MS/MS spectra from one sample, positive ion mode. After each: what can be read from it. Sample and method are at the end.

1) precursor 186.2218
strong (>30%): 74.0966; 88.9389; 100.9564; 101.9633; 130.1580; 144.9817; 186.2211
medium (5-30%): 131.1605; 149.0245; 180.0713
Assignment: Composition C12H28N+; not identified further. Much of the strong signal is not assigned to this ion. It comes off at 22.5 min.

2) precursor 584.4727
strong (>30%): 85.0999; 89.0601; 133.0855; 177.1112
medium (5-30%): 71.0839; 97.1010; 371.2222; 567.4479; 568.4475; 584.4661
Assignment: C30H66NO9+; most likely C30H62O9 as [M+NH4]+. No structure assigned. This scan alone may not settle the call. It comes off at 21.7 min.
Peak assignments: 584.4661: precursor; 567.4479: C30H63O9+ (NH3 lost); 177.1112: C8H17O4+; 133.0855: C6H13O3+; 97.1010: C7H13+; 89.0601: C4H9O2+
Possible structures for C30H62O9 [M+NH4]+ (probability): CCCCCCCCCCCCCCOCCOCCOCCOCCOCCOCCOCCOCCO (0.34); CCCCCCCOCCOCCOCCOCCOCCOCCOCCOCCOCCCCCCC (0.13); CCCCCCCCOCCOCCOCCOCCOCCOCCOCCOCCOCCCCCC (0.03); none of these (0.50)

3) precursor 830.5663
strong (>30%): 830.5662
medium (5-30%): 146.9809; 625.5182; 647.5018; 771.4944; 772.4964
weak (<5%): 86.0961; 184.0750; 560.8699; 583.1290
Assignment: Tentatively the lipid PC 38:5 (C46H82NO8P, [M+Na]+). This scan alone may not settle the call. It comes off at 22.2 min.
Peak assignments: 830.5662: precursor; 771.4944: C43H73NaO8P+ (C3H9N lost); 184.0750: C12H10NO+; 146.9809: C2H5NaO4P+; 86.0961: C5H12N+

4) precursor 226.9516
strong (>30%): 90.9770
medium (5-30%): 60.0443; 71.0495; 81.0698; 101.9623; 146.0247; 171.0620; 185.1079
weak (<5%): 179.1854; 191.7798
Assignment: Reads as salt cluster ion (C3HO4F3Na3+). This scan alone may not settle the call. It comes off at 21.8 min.

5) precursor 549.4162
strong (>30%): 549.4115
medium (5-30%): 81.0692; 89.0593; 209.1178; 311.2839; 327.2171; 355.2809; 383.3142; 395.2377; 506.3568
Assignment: By mass alone: 89.0593 C4H9O2+, 81.0692 C6H9+. Commonly read as 89.0593 (polyethylene glycol unit), though other structures fit. It comes off at 22.1 min.

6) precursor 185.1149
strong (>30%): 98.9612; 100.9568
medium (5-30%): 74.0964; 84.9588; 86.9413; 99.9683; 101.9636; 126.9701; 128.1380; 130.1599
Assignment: By mass alone: 74.0964 C4H12N+. It comes off at 22.5 min.

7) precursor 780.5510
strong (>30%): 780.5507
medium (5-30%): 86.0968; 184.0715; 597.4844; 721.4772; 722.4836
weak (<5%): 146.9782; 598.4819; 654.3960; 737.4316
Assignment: Best ion formula, uncertain: C42H80NNaO8P+. Class: Glycerophospholipids. It comes off at 22.1 min.
Peak assignments: 780.5507: precursor; 722.4836: C39H72NaO8P+•; 721.4772: C39H71NaO8P+ (C3H9N lost); 86.0968: C5H12N+

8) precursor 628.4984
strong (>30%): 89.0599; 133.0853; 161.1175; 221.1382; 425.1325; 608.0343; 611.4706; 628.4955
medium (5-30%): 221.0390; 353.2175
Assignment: C32H70NO10+; most likely C32H66O10 as [M+NH4]+. No structure assigned. It comes off at 21.8 min.

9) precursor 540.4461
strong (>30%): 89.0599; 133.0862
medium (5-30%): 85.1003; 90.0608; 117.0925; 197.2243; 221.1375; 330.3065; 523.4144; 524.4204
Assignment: C28H62NO8+; most likely C28H58O8 as [M+NH4]+. No structure assigned. This scan alone may not settle the call. It comes off at 21.8 min.
Peak assignments: 85.1003: C6H13+
Possible structures for C28H58O8 [M+NH4]+ (probability): CCCCCCCCCCCCCCOCCOCCOCCOCCOCCOCCOCCO (0.24); none of these (0.76)

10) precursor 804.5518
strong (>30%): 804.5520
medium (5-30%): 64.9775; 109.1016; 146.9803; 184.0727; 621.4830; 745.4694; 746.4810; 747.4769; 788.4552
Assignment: Best ion formula, uncertain: C44H80NNaO8P+. It comes off at 21.8 min.

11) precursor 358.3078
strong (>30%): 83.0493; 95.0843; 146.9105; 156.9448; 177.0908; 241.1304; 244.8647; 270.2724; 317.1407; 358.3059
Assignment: Composition C22H41NNaO+; not identified further. This ion alone may not settle the call. Much of the strong signal is not assigned to this ion. It comes off at 22.4 min.

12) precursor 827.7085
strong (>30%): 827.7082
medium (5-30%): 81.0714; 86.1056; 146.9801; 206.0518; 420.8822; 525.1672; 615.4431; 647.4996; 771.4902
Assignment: Best ion formula, uncertain: C48H95N2O8+. It comes off at 22.1 min.

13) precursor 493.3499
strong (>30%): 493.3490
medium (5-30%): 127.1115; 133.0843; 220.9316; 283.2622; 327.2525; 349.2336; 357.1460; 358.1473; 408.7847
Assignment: Best ion formula, uncertain: C27H50NaO6+. It comes off at 22.0 min.

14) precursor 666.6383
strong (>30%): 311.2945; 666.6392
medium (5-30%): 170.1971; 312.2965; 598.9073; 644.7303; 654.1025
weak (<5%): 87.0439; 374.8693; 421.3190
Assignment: Best ion formula, uncertain: C42H84NO4+. It comes off at 22.4 min.
Peak assignments: 666.6392: precursor; 311.2945: C20H39O2+; 87.0439: C4H7O2+

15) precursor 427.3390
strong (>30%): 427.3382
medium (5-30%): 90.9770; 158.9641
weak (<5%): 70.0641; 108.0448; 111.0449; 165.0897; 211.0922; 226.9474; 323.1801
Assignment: By mass alone: 111.0449 C6H7O2+, 108.0448 C6H6NO+. It comes off at 22.0 min.

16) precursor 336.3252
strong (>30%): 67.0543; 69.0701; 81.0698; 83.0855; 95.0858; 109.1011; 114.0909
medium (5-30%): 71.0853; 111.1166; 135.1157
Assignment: Composition C22H42NO+; not identified further. It comes off at 22.4 min.
Peak assignments: 114.0909: C6H12NO+; 111.1166: C8H15+; 109.1011: C8H13+; 95.0858: C7H11+; 83.0855: C6H11+; 81.0698: C6H9+; 71.0853: C5H11+; 69.0701: C5H9+; 67.0543: C5H7+

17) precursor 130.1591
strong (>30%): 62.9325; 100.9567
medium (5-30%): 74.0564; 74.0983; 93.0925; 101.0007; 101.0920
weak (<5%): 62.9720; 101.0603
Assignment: Best ion formula, uncertain: C8H20N+. Much of the strong signal is not assigned to this ion. It comes off at 22.4 min.

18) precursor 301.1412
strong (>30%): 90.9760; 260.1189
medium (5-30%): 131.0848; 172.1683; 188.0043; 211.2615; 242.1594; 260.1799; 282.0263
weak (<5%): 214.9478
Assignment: Best ion formula, uncertain: C16H22NaO4+. This scan alone may not settle the call. Much of the strong signal is not assigned to this ion. It comes off at 21.7 min.

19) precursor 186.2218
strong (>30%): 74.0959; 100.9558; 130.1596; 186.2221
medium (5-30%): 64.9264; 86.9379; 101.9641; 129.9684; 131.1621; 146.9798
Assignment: Composition C12H28N+; not identified further. This scan alone may not settle the call. Much of the strong signal is not assigned to this ion. It comes off at 22.0 min.

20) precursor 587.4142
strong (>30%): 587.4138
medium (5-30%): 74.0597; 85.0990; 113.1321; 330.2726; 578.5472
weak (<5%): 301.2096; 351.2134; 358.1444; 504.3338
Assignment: By mass alone: 113.1321 C8H17+, 74.0597 C3H8NO+. It comes off at 22.0 min.

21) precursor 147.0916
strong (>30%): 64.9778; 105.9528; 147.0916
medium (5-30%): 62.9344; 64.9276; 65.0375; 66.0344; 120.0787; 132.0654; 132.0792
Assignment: Best ion formula, uncertain: C9H11N2+. Much of the strong signal is not assigned to this ion. It comes off at 22.7 min.

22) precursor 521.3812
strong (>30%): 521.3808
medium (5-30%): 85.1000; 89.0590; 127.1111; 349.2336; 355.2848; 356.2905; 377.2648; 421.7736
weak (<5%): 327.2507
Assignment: Best ion formula, uncertain: C29H54NaO6+. It comes off at 22.3 min.
Peak assignments: 521.3808: precursor; 377.2648: C21H38NaO4+ (C8H16O2 lost); 355.2848: C21H39O4+ (C8H15NaO2 lost); 349.2336: C19H34NaO4+ (C10H20O2 lost); 327.2507: C17H36NaO4+ (C12H18O2 lost); 127.1111: C8H15O+

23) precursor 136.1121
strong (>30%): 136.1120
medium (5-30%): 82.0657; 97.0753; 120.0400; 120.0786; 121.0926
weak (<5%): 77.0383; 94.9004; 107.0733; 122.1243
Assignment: Composition C9H14N+; not identified further. It comes off at 21.9 min.

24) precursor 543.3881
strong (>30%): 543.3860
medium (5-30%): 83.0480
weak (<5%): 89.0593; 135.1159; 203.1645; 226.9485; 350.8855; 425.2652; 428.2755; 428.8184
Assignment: By mass alone: 135.1159 C10H15+, 89.0593 C4H9O2+. Commonly read as 89.0593 (polyethylene glycol unit), though other structures fit. It comes off at 21.9 min.

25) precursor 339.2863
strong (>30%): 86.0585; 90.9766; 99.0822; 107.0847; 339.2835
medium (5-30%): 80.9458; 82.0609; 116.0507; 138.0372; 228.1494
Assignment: By mass alone: 107.0847 C8H11+. It comes off at 22.1 min.

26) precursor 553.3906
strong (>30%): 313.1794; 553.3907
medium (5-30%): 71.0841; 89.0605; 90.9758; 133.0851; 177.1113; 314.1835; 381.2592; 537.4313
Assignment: Best ion formula, uncertain: C30H58NaO5S+. This scan alone may not settle the call. It comes off at 22.4 min.
Peak assignments: 553.3907: precursor; 381.2592: C20H38NaO5+ (C10H20S lost); 313.1794: C15H30NaO3S+
Possible structures for C30H58O5S [M+Na]+ (probability): Didodecyl 3,3'-sulphinylbispropionate, CCCCCCCCCCCCOC(=O)CC[S+]([O-])CCC(=O)OCCCCCCCCCCCC (0.17); none of these (0.83)

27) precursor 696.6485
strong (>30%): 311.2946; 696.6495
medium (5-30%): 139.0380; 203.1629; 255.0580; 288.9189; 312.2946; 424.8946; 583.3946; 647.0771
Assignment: Best ion formula, uncertain: C43H86NO5+. It comes off at 22.3 min.
Peak assignments: 696.6495: precursor; 311.2946: C20H39O2+; 139.0380: C7H7O3+
Possible structures for C43H86NO5 [M]+ (probability): 2-hydroxyethyl-methyl-bis(2-octadecanoyloxyethyl)azanium, CCCCCCCCCCCCCCCCCC(=O)OCC[N+](C)(CCO)CCOC(=O)CCCCCCCCCCCCCCCCC (0.19); none of these (0.81)

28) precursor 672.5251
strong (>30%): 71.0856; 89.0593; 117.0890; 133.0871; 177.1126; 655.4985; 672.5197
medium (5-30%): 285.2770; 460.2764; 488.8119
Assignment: Precursor loses NH3 to 655.4985. By mass alone: 89.0593 C4H9O2+, 71.0856 C5H11+. Commonly read as 89.0593 (polyethylene glycol unit), though other structures fit. It comes off at 21.8 min.

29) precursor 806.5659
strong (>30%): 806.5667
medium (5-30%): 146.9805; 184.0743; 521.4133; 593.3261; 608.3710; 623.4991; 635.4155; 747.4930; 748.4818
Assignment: Best ion formula, uncertain: C44H82NNaO8P+. It comes off at 22.5 min.

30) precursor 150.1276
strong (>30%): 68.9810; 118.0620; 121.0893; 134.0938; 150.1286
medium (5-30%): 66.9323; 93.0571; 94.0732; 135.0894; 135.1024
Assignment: Composition C10H16N+; not identified further. Much of the strong signal is not assigned to this ion. It comes off at 22.1 min.

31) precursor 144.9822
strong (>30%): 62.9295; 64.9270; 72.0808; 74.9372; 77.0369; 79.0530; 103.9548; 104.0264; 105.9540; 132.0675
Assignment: Likely inorganic or metal-containing ion. It comes off at 22.8 min.

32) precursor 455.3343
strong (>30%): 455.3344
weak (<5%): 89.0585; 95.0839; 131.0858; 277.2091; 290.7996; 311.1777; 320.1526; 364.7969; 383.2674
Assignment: By mass alone: 131.0858 C10H11+. It comes off at 21.9 min.

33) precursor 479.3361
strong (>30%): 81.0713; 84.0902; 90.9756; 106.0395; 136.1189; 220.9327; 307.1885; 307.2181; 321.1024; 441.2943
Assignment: By mass alone: 106.0395 C5H4N3+. It comes off at 22.7 min.

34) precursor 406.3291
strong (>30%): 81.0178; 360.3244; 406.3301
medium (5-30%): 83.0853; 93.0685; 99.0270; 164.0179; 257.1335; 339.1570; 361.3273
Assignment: Precursor loses CH2O2 to 360.3244. By mass alone: 83.0853 C6H11+. It comes off at 22.2 min.

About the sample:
Organism or sample type: Homo sapiens
Acquired on: 6540 Q-TOF LC/MS
Study design: Human MAIT cells from healthy donors were stimulated for 16 h with cytokines (IL-12/IL-18), anti-CD3/CD28 antibodies or both, and compared with unstimulated cells. The study asks how TCR-dependent and TCR-independent stimulation change the intracellular metabolome.
Time: 16 h
Material: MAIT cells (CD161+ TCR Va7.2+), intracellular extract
Treatment: unstimulated control
Title: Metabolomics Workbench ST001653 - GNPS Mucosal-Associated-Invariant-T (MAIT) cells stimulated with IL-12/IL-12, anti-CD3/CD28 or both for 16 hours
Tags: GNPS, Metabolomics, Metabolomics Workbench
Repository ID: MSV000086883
